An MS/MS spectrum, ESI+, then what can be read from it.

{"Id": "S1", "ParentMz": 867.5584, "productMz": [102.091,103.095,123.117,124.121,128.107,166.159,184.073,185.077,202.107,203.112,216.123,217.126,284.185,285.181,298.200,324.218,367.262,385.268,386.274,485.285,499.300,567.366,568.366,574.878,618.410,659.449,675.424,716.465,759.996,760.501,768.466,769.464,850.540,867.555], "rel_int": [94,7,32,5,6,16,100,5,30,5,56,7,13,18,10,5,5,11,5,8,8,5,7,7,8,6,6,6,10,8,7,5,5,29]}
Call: By mass alone: 166.159 C11H20N+, 123.117 C9H15+, 102.091 C5H12NO+. No formula scored well. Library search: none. The spectrum may be mixed. Elutes at 243 s. CE 30.

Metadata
Source: Caenorhabditis elegans
Mass spectrometer: Thermo Orbitrap ID-X Tribrid
Study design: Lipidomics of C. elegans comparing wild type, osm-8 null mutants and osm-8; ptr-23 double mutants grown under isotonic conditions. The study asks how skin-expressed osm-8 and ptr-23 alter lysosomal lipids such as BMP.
Medium: NGM plates with OP50, 51 mM NaCl
Time: day 1 adult
Genotype: wild type
Material: whole worms (day 1 adults)
Method: positive mode lipidomics, C18
Project: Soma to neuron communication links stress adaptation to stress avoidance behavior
